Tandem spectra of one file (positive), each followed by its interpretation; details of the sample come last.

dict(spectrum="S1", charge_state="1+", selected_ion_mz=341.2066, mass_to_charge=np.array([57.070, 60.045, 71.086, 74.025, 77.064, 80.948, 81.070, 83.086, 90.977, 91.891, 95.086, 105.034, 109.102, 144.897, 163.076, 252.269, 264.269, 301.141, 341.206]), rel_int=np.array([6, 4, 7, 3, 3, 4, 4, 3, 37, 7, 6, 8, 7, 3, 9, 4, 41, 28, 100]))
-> Low-mass fragments fit 109.102 C8H13+, 95.086 C7H11+, 83.086 C6H11+, 81.070 C6H9+, 71.086 C5H11+, 60.045 C2H6NO+, 57.070 C4H9+. Retention time: 5.8 min.

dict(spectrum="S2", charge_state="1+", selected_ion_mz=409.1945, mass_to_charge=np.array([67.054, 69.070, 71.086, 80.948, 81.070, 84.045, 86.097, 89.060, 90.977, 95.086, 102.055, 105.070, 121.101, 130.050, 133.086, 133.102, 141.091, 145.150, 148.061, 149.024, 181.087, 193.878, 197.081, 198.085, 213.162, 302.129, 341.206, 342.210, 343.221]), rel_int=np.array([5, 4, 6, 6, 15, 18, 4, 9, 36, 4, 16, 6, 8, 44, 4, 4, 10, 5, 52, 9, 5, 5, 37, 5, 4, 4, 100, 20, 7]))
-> Formula candidates: C18H30N2NaO7+ (75% of fragment height). Low-mass fragments fit 148.061 C5H10NO4+, 141.091 C8H13O2+, 130.050 C5H8NO3+, 121.101 C9H13+, 105.070 C8H9+, 102.055 C4H8NO2+, 89.060 C4H9O2+, 84.045 C4H6NO+, 81.070 C6H9+, 71.086 C5H11+, 67.054 C5H7+. Retention time: 5.8 min.

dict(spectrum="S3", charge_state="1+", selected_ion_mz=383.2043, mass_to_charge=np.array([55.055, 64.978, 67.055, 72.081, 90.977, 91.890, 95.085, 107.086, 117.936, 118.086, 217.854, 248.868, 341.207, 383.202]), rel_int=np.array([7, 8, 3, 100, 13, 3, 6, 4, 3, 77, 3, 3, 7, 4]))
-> Low-mass fragments fit 118.086 C5H12NO2+, 95.085 C7H11+, 72.081 C4H10N+, 55.055 C4H7+. Retention time: 5.8 min.

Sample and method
Sample origin: Homo sapiens
Instrument: Q Exactive
Preparation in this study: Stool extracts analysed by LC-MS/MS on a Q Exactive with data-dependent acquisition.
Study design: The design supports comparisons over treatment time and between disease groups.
Clinical group: Crohn's disease
Material: feces
Time: week 2
Dataset: Untargeted Metabolomics Samples UCSD
MassIVE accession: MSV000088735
